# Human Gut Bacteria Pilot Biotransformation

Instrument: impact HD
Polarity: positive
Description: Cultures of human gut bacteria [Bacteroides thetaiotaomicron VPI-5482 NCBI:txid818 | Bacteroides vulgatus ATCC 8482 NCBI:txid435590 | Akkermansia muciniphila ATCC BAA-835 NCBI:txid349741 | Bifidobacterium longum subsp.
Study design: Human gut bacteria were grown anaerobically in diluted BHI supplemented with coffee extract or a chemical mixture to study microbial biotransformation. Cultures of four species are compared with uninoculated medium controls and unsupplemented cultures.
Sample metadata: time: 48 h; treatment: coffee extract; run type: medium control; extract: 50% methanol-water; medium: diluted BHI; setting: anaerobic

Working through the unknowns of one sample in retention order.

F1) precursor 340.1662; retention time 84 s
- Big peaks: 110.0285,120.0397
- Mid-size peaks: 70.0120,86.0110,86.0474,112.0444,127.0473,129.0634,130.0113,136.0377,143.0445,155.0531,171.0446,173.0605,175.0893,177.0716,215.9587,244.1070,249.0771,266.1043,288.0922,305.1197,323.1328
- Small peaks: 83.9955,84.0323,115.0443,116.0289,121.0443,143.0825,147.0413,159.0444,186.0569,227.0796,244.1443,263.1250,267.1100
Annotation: Formula: undetermined. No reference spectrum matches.

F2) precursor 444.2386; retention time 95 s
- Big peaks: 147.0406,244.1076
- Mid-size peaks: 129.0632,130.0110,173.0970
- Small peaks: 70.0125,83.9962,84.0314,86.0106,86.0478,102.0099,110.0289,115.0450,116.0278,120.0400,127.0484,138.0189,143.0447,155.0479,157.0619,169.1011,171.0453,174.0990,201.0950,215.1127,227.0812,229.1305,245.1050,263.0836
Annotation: Formula: undetermined. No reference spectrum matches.

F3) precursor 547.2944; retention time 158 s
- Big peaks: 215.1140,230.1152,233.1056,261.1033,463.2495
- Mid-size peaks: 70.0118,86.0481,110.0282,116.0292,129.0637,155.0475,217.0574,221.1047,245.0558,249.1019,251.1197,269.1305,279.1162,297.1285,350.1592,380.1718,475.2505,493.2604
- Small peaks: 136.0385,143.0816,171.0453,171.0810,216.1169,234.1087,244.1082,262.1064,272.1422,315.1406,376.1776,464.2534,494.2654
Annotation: Neutral losses: 3 H2O to 493.2604. Formula: undetermined. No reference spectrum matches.

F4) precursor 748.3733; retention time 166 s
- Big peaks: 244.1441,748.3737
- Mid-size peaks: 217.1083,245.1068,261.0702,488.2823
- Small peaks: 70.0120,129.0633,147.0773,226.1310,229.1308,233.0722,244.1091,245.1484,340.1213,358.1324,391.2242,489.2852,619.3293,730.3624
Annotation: Formula: undetermined. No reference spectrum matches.

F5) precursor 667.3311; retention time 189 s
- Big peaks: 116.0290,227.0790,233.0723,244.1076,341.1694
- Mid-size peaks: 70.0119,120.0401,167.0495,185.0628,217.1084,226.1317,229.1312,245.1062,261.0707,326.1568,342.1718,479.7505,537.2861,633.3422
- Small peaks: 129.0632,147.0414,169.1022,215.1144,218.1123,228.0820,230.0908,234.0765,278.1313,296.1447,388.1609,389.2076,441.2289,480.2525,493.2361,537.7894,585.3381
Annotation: Neutral losses: H2S to 633.3422. Formula: undetermined. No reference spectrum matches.

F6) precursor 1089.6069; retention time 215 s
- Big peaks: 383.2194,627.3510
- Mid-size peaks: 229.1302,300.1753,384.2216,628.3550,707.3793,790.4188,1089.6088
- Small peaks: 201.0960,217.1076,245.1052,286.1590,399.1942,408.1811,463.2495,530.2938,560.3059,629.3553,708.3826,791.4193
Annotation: Tentative composition C55H81N10O13+. This spectrum alone may not be enough to confirm it.
Peaks: 229.1302 C9H17N4O3+; 1089.6088 precursor

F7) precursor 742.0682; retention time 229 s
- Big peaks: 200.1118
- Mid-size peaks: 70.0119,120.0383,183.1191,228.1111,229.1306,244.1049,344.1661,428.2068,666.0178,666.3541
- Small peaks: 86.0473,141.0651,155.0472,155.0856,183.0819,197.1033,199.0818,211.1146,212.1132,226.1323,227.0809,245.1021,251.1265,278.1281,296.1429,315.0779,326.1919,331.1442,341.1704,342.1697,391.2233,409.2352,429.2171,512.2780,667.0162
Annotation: Formula: undetermined. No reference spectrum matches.

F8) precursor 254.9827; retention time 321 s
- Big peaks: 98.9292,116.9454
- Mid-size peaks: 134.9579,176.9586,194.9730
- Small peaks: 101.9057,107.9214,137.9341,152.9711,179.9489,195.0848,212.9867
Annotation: Likely inorganic or metal-containing ion.
